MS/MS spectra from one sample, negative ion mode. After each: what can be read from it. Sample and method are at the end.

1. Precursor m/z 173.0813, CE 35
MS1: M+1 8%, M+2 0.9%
83.0499:37
111.0813:999 "C7H11O- loss of CH2O3"
112.0845:66
129.0918:64 "C7H13O2- loss of CO2"
173.0814:451 "C8H13O4- (precursor)"
What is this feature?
[M-H]- of C8H14O4, probably Suberic acid, O=C(O)CCCCCCC(=O)O. Likely class: Fatty Acyls. Elutes at 375 s.
Possible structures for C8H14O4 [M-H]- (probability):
  Suberic acid, O=C(O)CCCCCCC(=O)O 0.81
  other 0.19

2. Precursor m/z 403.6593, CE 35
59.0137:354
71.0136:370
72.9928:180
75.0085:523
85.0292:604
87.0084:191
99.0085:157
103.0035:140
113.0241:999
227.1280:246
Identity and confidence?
Fragments with one fitting formula: 113.0241 C5H5O3-, 103.0035 C3H3O4-, 99.0085 C4H3O3-, 87.0084 C3H3O3-, 85.0292 C4H5O2-, 75.0085 C2H3O3-, 72.9928 C2HO3-, 71.0136 C3H3O2-, 59.0137 C2H3O2-. Commonly read as 113.0241 (hexuronic acid or hexose fragment), though other structures fit. No formula scored well. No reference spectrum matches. Elutes at 389 s.

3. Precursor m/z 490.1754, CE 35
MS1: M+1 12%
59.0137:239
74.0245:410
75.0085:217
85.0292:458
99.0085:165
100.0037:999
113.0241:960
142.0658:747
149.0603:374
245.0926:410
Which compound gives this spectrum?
Tentative formulas, best first: C30H24N3O4- 0.62. If right, neutral C30H25N3O4, [M-H]-. Assuming C30H24N3O4-: assigned ions: 245.0926 C13H13N2O3-, 149.0603 C9H9O2-, 142.0658 C10H8N-, 113.0241 C5H5O3-, 100.0037 C3H2NO3-, 99.0085 C4H3O3-, 85.0292 C4H5O2-, 75.0085 C2H3O3-, 74.0245 C2H4NO2-, 59.0137 C2H3O2-. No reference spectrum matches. Elutes at 402 s.

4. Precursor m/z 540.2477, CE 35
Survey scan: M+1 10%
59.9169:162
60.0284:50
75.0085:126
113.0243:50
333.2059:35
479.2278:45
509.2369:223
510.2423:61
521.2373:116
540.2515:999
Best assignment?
Fragments with one fitting formula: 113.0243 C5H5O3-, 75.0085 C2H3O3-. Commonly read as 113.0243 (hexuronic acid or hexose fragment), though other structures fit. No formula scored well. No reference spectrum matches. Elutes at 416 s.

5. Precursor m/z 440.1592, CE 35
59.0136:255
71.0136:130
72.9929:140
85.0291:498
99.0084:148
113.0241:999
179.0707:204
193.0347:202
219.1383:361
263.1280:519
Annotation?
Fragments with one fitting formula: 113.0241 C5H5O3-, 99.0084 C4H3O3-, 85.0291 C4H5O2-, 72.9929 C2HO3-, 71.0136 C3H3O2-, 59.0136 C2H3O2-. Commonly read as 113.0241 (hexuronic acid or hexose fragment), though other structures fit. No formula scored well. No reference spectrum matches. Elutes at 424 s.

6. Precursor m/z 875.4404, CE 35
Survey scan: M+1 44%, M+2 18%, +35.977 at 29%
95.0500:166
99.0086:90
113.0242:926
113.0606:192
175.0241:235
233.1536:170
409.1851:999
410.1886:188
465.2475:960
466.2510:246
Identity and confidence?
Fragments with one fitting formula: 113.0606 C6H9O2-, 113.0242 C5H5O3-, 99.0086 C4H3O3-, 95.0500 C6H7O-. Commonly read as 113.0242 (hexuronic acid or hexose fragment), though other structures fit. No formula scored well. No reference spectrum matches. Elutes at 456 s.

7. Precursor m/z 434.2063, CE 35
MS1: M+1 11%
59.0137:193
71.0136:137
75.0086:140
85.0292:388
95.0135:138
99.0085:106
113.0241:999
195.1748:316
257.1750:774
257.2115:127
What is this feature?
Fragments with one fitting formula: 113.0241 C5H5O3-, 99.0085 C4H3O3-, 95.0135 C5H3O2-, 85.0292 C4H5O2-, 75.0086 C2H3O3-, 71.0136 C3H3O2-, 59.0137 C2H3O2-. Commonly read as 113.0241 (hexuronic acid or hexose fragment), though other structures fit. Tentative formulas, best first: C16H38NO8P2- 0.20. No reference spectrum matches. Elutes at 459 s.

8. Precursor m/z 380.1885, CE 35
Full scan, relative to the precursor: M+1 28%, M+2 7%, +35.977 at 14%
57.0344:40
73.0116:95 "C3H5S-"
84.0451:515 "C4H6NO-"
162.0224:999 "C5H8NO3S-"
163.0263:42
177.1282:55 "C12H17O-"
205.1593:62 "C14H21O- loss of C6H9NO3S"
275.2367:28
298.1441:54 "C18H20NO3- loss of C2H10OS"
300.1682:83
Best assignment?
C20H30NO4S-; most likely C20H31NO4S as [M-H]-. No structure assigned. Elutes at 494 s.
Possible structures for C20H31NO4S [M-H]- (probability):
  CC(=O)NC(CSCc1cc(C(C)(C)C)c(O)c(C(C)(C)C)c1)C(=O)O 0.19
  other 0.81

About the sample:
MS platform: Thermo Orbitrap Exploris 480
Sample: run type: pooled QC; sample source: Solvent Mixture; chromatography: Reversed phase; ACQUITY UPLC HSS C18 (100 x 2.1mm,1.8um); material: Urine
Study: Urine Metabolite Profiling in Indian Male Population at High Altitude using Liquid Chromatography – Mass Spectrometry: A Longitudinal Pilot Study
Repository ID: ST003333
